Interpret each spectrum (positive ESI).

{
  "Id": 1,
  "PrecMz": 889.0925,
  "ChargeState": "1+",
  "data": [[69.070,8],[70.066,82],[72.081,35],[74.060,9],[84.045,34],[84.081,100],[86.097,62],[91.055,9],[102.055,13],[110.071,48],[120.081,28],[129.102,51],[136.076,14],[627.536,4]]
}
Low-mass fragments fit 110.071 C5H8N3+, 86.097 C5H12N+, 84.081 C5H10N+, 72.081 C4H10N+, 70.066 C4H8N+. Often a marker: 110.071 (histidine immonium), 86.097 (leucine or isoleucine immonium), 84.081 (lysine or pipecolate immonium); isomers are possible. No confident formula. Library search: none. RT = 6.1 min

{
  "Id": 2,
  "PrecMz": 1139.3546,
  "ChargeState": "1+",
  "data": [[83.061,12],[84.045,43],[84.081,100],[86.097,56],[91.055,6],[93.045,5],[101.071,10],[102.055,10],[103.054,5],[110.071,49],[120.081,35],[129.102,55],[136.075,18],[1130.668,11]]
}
Low-mass fragments fit 120.081 C8H10N+, 110.071 C5H8N3+, 86.097 C5H12N+, 84.081 C5H10N+, 84.045 C4H6NO+. Often a marker: 120.081 (phenylalanine immonium), 110.071 (histidine immonium), 86.097 (leucine or isoleucine immonium); isomers are possible. No confident formula. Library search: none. RT = 6.1 min

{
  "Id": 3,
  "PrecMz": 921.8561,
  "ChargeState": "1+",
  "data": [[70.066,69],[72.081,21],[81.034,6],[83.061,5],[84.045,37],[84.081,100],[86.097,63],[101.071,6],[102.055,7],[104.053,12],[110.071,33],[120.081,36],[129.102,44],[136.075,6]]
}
Low-mass fragments fit 120.081 C8H10N+, 86.097 C5H12N+, 84.081 C5H10N+, 84.045 C4H6NO+, 70.066 C4H8N+. Often a marker: 120.081 (phenylalanine immonium), 86.097 (leucine or isoleucine immonium), 84.081 (lysine or pipecolate immonium); isomers are possible. No confident formula. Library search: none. RT = 6.2 min

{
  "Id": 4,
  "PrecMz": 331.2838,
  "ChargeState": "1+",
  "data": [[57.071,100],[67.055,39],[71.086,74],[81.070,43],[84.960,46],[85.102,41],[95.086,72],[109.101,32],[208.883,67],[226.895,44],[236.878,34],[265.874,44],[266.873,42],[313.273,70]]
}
Tentatively the lipid MG 16:0 (C19H38O4, [M+H]+). RT = 6.2 min

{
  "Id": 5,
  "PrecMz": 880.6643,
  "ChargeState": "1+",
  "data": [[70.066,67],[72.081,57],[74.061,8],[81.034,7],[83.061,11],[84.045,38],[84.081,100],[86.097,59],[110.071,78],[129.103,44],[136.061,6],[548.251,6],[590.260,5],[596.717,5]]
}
Low-mass fragments fit 110.071 C5H8N3+, 86.097 C5H12N+, 84.081 C5H10N+, 72.081 C4H10N+, 70.066 C4H8N+. Often a marker: 110.071 (histidine immonium), 86.097 (leucine or isoleucine immonium), 84.081 (lysine or pipecolate immonium); isomers are possible. No confident formula. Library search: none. RT = 6.3 min

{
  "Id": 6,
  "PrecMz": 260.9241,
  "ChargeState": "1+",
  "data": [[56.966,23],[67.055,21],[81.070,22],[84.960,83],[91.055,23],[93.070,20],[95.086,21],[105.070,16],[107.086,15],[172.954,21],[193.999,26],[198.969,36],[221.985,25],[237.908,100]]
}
No confident formula. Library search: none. RT = 6.4 min

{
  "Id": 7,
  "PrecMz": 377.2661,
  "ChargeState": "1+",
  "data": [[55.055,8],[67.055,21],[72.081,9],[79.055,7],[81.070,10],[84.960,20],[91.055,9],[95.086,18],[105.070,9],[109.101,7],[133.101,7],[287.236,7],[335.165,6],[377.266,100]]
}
Probably MG 18:2, C21H38O4, as [M+Na]+. Another ion of the same compound would help confirm this. RT = 6.9 min

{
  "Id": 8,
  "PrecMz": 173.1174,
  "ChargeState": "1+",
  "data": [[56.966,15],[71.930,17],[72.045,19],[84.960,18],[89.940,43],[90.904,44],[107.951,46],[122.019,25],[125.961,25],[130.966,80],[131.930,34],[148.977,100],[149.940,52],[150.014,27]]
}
Tentative composition C9H17O3+. This spectrum alone may not be enough to confirm it. Some main peaks are unassigned, so the spectrum may be mixed. RT = 7.4 min

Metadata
Organism or sample type: Mus musculus
Mass spectrometer: Q Exactive Plus
Preparation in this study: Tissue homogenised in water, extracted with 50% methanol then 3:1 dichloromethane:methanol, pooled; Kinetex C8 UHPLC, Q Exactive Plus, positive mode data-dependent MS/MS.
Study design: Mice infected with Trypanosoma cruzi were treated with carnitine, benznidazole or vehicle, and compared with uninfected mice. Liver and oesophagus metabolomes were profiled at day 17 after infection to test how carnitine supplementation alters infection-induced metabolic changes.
Material: oesophagus
Health: healthy
Strain: C3H/HeJ
Method: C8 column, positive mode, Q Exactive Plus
Time: 17 days after infection
Treatment: uninfected, no treatment
Project: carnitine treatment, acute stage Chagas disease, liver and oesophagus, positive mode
